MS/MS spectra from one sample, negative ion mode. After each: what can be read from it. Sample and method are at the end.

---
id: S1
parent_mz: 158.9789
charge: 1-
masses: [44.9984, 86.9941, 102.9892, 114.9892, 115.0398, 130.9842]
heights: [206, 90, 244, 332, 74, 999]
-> Likely magnesium adduct ion: MgC3H3O6-. Eluted at 4.2 min. Energy setting: 30.

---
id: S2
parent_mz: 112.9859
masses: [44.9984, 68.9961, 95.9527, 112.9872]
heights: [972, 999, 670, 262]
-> [M-H]- of C2HF3O2; best candidate, uncertain: Trifluoroacetic acid, O=C(O)C(F)(F)F. Some main peaks are unassigned, so the spectrum may be mixed. Eluted at 4.2 min. Energy setting: 30.

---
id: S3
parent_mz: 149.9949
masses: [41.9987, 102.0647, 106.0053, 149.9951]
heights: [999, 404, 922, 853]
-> Tentative composition C5N3O3-. Eluted at 4.2 min. Energy setting: 30.

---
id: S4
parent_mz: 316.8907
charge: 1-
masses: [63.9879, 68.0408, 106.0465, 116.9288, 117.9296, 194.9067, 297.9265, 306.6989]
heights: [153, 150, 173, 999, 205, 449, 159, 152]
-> Reads as inorganic or metal-containing ion. Eluted at 4.2 min. Energy setting: 30.

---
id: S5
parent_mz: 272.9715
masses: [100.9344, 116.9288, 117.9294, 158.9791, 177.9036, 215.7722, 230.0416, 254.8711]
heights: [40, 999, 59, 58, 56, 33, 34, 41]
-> Reads as inorganic or metal-containing ion. The spectrum may be mixed. Eluted at 4.3 min. Energy setting: 30.

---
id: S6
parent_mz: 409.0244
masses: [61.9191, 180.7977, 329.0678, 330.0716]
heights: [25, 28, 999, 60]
annotation: [null, null, "C17H13O7- loss of SO3", null]
-> Tentative composition C17H13O10S-. Eluted at 4.3 min. Energy setting: 30.

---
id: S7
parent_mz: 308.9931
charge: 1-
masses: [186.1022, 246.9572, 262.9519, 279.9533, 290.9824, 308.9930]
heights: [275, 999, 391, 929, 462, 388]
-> Reads as inorganic or metal-containing ion. Eluted at 4.2 min. Energy setting: 30.

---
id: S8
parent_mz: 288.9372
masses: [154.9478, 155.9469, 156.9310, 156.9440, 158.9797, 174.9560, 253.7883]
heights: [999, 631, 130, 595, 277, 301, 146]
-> Reads as inorganic or metal-containing ion. The spectrum may be mixed. Eluted at 4.2 min. Energy setting: 30.

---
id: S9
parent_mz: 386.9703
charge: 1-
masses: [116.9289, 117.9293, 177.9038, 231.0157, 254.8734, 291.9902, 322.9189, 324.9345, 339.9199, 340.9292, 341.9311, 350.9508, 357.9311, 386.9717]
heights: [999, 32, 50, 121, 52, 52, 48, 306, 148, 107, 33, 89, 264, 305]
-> Reads as inorganic or metal-containing ion. Eluted at 4.2 min. Energy setting: 30.

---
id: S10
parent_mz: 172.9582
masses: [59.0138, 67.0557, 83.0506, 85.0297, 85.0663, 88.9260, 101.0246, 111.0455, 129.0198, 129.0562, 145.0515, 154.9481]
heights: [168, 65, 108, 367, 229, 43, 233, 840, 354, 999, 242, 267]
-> No confident formula. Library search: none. The spectrum may be mixed. Eluted at 4.2 min. Energy setting: 30.

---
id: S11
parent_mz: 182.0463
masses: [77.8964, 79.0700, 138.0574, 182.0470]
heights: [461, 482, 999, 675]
annotation: [null, null, "C7H8NO2- loss of CO2", "C8H8NO4- (precursor)"]
-> Likely formula C8H9NO4 ([M-H]-, ion C8H8NO4-). Eluted at 4.2 min. Energy setting: 30.
Ranked candidates for C8H9NO4 [M-H]-: Dihydroxyphenylglycine, NC(C(=O)O)c1cc(O)cc(O)c1 (30%); other (70%)

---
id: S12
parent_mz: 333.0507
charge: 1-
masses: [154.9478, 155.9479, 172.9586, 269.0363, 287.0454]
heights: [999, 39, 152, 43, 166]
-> Reads as inorganic or metal-containing ion. Eluted at 4.3 min. Energy setting: 30.

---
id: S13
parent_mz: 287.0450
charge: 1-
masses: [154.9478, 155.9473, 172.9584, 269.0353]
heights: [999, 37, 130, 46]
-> Reads as inorganic or metal-containing ion. Eluted at 4.2 min. Energy setting: 30.

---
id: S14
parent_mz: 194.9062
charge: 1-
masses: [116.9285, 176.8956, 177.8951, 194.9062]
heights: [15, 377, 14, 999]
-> Reads as inorganic or metal-containing ion. Eluted at 4.2 min. Energy setting: 30.

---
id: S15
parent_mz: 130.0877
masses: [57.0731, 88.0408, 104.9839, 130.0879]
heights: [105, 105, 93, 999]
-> Likely formula C6H13NO2 ([M-H]-, ion C6H12NO2-). Eluted at 4.2 min. Energy setting: 30.

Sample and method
Instrument: Thermo Orbitrap Exploris 120
Material: sterilized milk culture
Treatment: thermophilic isolate inoculated, 55 C for 48 hours
Group: thermophile
Strain: isolate CR2
Method: negative ion mode
This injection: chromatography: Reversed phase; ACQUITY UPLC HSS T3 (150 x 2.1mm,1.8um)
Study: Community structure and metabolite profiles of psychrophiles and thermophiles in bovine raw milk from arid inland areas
